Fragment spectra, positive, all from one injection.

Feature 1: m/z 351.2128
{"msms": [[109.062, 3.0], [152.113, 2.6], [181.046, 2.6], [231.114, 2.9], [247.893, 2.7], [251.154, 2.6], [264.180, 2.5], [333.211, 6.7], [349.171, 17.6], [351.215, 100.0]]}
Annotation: Ion formula probably C18H32NaO5+. A better scan would help confirm this. Observed at 3.7 min.

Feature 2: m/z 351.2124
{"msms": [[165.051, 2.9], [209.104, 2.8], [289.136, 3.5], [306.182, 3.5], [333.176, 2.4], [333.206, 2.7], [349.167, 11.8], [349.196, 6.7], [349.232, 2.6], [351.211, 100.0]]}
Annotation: Ion formula probably C18H32NaO5+. A better scan would help confirm this. Observed at 3.7 min.

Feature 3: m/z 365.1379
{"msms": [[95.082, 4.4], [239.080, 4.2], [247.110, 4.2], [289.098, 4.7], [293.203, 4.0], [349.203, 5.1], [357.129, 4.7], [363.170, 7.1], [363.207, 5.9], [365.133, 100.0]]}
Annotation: Ion formula probably C20H22NaO5+. Another ion of the same compound would help confirm this. Observed at 3.8 min.

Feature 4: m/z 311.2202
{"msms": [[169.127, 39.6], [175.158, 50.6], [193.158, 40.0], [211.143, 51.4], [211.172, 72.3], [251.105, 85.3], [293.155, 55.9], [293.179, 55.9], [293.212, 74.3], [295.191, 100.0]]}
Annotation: Ion formula probably C18H31O4+. Much of the strong signal is not assigned to this ion. Observed at 3.8 min.

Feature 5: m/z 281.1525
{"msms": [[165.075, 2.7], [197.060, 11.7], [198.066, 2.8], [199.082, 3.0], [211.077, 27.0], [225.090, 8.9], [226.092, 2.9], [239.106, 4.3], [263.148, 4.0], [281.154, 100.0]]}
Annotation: Ion formula probably C19H21O2+. Confidence 0.87. Observed at 3.8 min.
Possible structures for C19H20O2 [M+H]+ (probability): 4-O-Methylhonokiol, C=CCc1ccc(O)c(-c2ccc(OC)c(CC=C)c2)c1 32%; 2-(2-methoxy-5-prop-2-enylphenyl)-4-prop-2-enylphenol, C=CCc1ccc(O)c(-c2cc(CC=C)ccc2OC)c1 3%; not listed 65%
Peaks: 197.060 C13H9O2+ loss of C6H12; 211.077 C14H11O2+ loss of C5H10; 225.090 C15H13O2+ loss of C4H8; 239.106 C16H15O2+ loss of C3H6; 281.154 C19H21O2+ (precursor)

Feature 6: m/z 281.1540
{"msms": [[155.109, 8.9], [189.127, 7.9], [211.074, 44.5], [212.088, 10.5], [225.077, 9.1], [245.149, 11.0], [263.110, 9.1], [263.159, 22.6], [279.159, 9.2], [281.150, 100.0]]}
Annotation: Ion formula probably C19H21O2+. A better scan would help confirm this. Observed at 3.8 min.

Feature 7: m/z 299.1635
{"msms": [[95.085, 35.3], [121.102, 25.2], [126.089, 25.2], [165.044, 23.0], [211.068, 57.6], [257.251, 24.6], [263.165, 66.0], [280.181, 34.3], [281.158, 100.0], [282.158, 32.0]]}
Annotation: Ion formula probably C19H23O3+. Much of the strong signal is not assigned to this ion. Observed at 3.8 min.

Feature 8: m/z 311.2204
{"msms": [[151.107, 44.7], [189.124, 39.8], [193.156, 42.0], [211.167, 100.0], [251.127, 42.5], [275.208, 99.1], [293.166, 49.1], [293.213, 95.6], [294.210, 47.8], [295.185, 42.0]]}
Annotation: Ion formula probably C18H31O4+. A better scan would help confirm this. Much of the strong signal is not assigned to this ion. Observed at 3.8 min.

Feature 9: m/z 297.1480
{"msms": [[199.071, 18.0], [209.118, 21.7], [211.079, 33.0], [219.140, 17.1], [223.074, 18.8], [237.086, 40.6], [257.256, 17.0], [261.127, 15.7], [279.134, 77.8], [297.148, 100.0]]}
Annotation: Ion formula probably C19H21O3+. Observed at 3.8 min.

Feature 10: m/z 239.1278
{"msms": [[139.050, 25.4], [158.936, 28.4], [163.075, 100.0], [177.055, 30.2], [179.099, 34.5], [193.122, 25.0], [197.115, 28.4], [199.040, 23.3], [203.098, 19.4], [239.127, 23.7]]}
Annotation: The ion is C13H19O4+. A better scan would help confirm this. Observed at 3.8 min.

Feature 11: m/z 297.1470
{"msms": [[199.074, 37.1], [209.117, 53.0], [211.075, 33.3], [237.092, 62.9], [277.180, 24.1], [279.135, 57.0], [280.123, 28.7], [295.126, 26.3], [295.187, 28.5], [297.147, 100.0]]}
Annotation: Ion formula probably C19H21O3+. Observed at 3.8 min.

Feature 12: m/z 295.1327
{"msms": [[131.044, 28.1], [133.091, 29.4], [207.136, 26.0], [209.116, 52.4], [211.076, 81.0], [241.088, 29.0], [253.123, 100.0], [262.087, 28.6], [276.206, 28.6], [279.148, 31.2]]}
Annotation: Ion formula probably C19H19O3+. A better scan would help confirm this. Much of the strong signal is not assigned to this ion. Observed at 3.9 min.

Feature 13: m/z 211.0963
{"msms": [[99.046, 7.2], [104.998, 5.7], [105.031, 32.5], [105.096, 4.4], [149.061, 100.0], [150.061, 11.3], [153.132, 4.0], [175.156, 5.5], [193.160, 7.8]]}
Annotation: [M+H]+ of C11H14O4, probably 2-(2-Hydroxyethoxy)ethyl benzoate, O=C(OCCOCCO)c1ccccc1. Class: Benzene and substituted derivatives. A better scan would help confirm this. Confidence 0.76. Observed at 3.9 min.
Possible structures for C11H14O4 [M+H]+ (probability): 2-(2-Hydroxyethoxy)ethyl benzoate, O=C(OCCOCCO)c1ccccc1 76%; not listed 24%
Peaks: 149.061 C9H9O2+ loss of C2H6O2

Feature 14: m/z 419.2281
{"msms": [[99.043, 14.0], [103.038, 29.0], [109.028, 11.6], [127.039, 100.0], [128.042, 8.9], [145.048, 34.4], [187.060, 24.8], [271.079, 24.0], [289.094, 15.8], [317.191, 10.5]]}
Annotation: Ion formula probably C20H35O9+. Confidence 0.64. Observed at 3.9 min.
Possible structures for C20H36O10 [M+H-H2O]+ (probability): CCCCCC(CC)OC1OC(COC(=O)CC(C)(O)CC(=O)O)C(O)C(O)C1O 24%; not listed 76%
Peaks: 99.043 C5H7O2+; 103.038 C4H7O3+; 109.028 C6H5O2+; 127.039 C6H7O3+; 145.048 C6H9O4+; 187.060 C8H11O5+; 289.094 C12H17O8+

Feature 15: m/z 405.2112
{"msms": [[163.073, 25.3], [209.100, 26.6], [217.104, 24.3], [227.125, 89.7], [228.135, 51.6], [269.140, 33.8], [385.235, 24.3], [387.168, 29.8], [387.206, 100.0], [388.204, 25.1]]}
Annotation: No confident formula. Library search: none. Observed at 3.9 min.

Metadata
Species: Homo sapiens
Acquired on: maXis
Material: skin swab
Clinical group: deceased
Method: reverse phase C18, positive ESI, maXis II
Treatment: decomposition of donor body outdoors
Extract: 80% methanol
Data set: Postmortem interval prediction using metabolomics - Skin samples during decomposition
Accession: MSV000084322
